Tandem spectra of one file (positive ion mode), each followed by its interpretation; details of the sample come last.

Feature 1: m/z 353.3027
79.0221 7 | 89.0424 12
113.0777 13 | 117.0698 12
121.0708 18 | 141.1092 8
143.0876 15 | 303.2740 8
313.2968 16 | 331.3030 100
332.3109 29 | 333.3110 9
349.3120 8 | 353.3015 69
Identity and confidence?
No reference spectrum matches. No formula scored well. Fragments with one fitting formula: 117.0698 C9H9+. RT = 201 s

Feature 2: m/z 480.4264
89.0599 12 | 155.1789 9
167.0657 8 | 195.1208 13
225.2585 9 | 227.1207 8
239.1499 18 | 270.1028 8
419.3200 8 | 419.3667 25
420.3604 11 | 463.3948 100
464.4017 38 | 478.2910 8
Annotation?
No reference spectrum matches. No formula scored well. Fragments with one fitting formula: 155.1789 C11H23+, 89.0599 C4H9O2+. RT = 198 s

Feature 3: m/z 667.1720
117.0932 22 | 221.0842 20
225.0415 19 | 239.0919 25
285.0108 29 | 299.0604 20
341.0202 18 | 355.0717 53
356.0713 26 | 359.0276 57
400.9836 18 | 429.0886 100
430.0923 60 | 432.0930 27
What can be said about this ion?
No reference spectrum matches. No formula scored well. RT = 207 s

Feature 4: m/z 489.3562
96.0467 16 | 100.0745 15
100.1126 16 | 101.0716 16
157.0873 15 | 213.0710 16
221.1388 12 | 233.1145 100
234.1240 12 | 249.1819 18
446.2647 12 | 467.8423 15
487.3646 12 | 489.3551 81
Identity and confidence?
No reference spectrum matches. No formula scored well. Fragments with one fitting formula: 101.0716 C4H9N2O+, 100.1126 C6H14N+. RT = 203 s

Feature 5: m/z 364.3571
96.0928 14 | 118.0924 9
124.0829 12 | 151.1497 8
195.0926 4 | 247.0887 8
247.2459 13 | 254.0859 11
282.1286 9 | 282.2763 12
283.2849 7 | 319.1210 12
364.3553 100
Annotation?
Ion formula probably C24H46NO+. RT = 207 s

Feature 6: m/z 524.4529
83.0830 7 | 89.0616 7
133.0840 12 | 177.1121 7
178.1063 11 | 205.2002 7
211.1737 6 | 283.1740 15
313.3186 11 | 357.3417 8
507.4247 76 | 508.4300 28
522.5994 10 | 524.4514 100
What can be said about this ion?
Ion formula probably C28H62NO7+. Estimated probability 0.58. RT = 197 s.
Annotated peaks: 524.4514: C28H62NO7+ (precursor) | 507.4247: C28H59O7+ | 283.1740: C12H27O7+ | 178.1063: C7H16NO4+
Chance of each structure for C28H58O7 [M+NH4]+: CCCCCCCCCCCCCCCCOCCOCCOCCOCCOCCOCCO 38% | not listed 62%

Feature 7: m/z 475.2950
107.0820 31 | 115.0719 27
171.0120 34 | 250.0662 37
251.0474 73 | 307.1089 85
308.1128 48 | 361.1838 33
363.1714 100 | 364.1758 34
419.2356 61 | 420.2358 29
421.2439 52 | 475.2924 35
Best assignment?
The ion is C28H44O4P+. A better scan would help confirm this. RT = 204 s

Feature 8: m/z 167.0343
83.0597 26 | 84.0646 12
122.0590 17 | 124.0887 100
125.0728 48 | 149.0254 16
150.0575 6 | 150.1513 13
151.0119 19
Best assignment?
Ion formula probably C8H7O4+. RT = 204 s

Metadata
Mass spectrometer: maXis
Run type: blank
Dataset: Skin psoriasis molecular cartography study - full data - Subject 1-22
